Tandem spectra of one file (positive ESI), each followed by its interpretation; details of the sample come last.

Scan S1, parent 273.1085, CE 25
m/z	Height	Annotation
141.0661	999	C6H9N2O2+ (C5H8O4 lost)
Result: Likely formula C11H16N2O6 ([M+H]+, ion C11H17N2O6+).
Ranked candidates for C11H16N2O6 [M+H]+: CCc1cn(C2OC(CO)C(O)C2O)c(=O)[nH]c1=O: 12%; something else: 88%

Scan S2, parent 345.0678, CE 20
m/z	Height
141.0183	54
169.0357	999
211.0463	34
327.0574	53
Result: Tentative composition C10H17O13+. Possibly formed in the source.

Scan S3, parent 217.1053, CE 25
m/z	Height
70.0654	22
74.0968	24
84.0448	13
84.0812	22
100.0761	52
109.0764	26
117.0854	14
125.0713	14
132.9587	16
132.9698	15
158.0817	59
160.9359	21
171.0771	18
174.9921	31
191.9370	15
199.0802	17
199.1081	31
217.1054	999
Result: Low-mass fragments fit 171.0771 C7H11N2O3+, 158.0817 C7H12NO3+, 125.0713 C6H9N2O+, 109.0764 C6H9N2+, 100.0761 C5H10NO+, 84.0812 C5H10N+, 84.0448 C4H6NO+, 74.0968 C4H12N+, 70.0654 C4H8N+. Commonly read as 84.0812 (lysine or pipecolate immonium), 84.0448 (glutamate or glutamine fragment), 70.0654 (proline immonium), though other structures fit. No confident formula. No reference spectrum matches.

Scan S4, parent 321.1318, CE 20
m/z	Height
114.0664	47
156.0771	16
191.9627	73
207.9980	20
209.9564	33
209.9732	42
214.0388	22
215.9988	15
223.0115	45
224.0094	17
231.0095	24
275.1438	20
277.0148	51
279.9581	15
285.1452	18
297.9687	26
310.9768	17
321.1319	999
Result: Low-mass fragments fit 156.0771 C6H10N3O2+, 114.0664 C4H8N3O+. No confident formula. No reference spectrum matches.

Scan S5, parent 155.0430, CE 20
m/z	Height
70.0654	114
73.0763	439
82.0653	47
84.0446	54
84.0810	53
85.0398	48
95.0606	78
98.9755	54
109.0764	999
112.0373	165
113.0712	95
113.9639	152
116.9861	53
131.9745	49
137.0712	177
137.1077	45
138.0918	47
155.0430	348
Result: Neutral losses: HNCO to 112.0373. Low-mass fragments fit 84.0446 C4H6NO+. No confident formula. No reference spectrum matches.

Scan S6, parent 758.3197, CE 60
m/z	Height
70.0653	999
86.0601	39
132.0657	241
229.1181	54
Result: Low-mass fragments fit 132.0657 C5H10NO3+, 70.0653 C4H8N+. Commonly read as 70.0653 (proline immonium), though other structures fit. No confident formula. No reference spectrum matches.

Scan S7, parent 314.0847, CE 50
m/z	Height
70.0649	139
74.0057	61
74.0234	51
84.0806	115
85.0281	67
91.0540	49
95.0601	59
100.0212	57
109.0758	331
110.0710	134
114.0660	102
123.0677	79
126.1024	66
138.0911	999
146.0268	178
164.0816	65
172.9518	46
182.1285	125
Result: Low-mass fragments fit 114.0660 C4H8N3O+, 110.0710 C5H8N3+, 109.0758 C6H9N2+, 95.0601 C5H7N2+, 85.0281 C4H5O2+, 84.0806 C5H10N+, 74.0234 C2H4NO2+, 70.0649 C4H8N+. No confident formula. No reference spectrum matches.

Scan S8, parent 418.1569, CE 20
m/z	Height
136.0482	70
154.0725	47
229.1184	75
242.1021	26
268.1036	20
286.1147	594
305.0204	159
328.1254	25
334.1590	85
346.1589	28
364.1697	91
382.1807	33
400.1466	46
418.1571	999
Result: Neutral losses: C5H8O4 to 286.1147. Ranked ion formulas (unconfirmed): C18H29ClN3O4S+ 0.22. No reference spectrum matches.

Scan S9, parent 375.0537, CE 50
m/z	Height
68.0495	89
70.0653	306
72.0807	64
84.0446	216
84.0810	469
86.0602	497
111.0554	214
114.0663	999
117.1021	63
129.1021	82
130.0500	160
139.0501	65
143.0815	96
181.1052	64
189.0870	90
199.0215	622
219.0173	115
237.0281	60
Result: Neutral losses: C6H8O6 to 199.0215. Low-mass fragments fit 143.0815 C6H11N2O2+, 139.0501 C6H7N2O2+, 130.0500 C5H8NO3+, 129.1021 C6H13N2O+, 117.1021 C5H13N2O+, 114.0663 C4H8N3O+, 111.0554 C5H7N2O+, 86.0602 C4H8NO+, 84.0810 C5H10N+, 84.0446 C4H6NO+, 72.0807 C4H10N+, 70.0653 C4H8N+, 68.0495 C4H6N+. Commonly read as 84.0810 (lysine or pipecolate immonium), 84.0446 (glutamate or glutamine fragment), 70.0653 (proline immonium), though other structures fit. No confident formula. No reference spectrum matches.

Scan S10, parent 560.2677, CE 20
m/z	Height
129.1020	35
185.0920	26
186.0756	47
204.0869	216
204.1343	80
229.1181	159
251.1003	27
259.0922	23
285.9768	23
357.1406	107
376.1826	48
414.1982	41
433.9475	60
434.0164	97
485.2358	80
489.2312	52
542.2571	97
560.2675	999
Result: Neutral losses: H2O to 542.2571, C2H5NO2 to 485.2358. Low-mass fragments fit 129.1020 C6H13N2O+. No confident formula. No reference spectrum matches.

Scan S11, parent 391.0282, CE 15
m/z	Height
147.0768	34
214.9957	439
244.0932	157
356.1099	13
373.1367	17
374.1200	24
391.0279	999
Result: Neutral losses: C6H8O6 to 214.9957. Low-mass fragments fit 147.0768 C5H11N2O3+. No confident formula. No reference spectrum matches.

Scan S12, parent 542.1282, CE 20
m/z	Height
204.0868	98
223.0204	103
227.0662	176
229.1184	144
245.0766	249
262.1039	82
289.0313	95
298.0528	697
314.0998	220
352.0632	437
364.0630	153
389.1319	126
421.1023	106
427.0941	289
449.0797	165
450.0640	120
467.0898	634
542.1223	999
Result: No confident formula. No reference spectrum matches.

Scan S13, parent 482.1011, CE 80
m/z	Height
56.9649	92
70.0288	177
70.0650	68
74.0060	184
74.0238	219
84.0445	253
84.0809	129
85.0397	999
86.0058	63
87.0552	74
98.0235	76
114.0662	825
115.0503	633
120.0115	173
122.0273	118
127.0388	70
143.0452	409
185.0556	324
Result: Low-mass fragments fit 143.0452 C5H7N2O3+, 127.0388 C6H7O3+, 115.0503 C4H7N2O2+, 114.0662 C4H8N3O+, 98.0235 C4H4NO2+, 87.0552 C3H7N2O+, 85.0397 C3H5N2O+, 84.0809 C5H10N+, 84.0445 C4H6NO+, 74.0238 C2H4NO2+, 70.0650 C4H8N+, 70.0288 C3H4NO+. Commonly read as 84.0445 (glutamate or glutamine fragment), though other structures fit. No confident formula. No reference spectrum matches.

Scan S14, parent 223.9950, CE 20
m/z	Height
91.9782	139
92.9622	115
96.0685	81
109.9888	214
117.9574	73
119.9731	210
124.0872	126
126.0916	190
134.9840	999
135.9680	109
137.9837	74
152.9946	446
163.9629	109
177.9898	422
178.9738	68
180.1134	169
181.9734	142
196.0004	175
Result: Likely inorganic or metal-containing ion.

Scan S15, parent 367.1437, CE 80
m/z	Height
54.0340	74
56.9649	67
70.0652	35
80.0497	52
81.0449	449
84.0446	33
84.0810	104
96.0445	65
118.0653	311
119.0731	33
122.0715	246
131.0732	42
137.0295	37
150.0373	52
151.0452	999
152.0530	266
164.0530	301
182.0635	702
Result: Low-mass fragments fit 122.0715 C6H8N3+, 118.0653 C8H8N+, 96.0445 C5H6NO+, 84.0810 C5H10N+, 81.0449 C4H5N2+, 80.0497 C5H6N+, 54.0340 C3H4N+. Ranked ion formulas (unconfirmed): C16H23N4O4S+ 0.43. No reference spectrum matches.

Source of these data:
Study organism: Homo sapiens
Project: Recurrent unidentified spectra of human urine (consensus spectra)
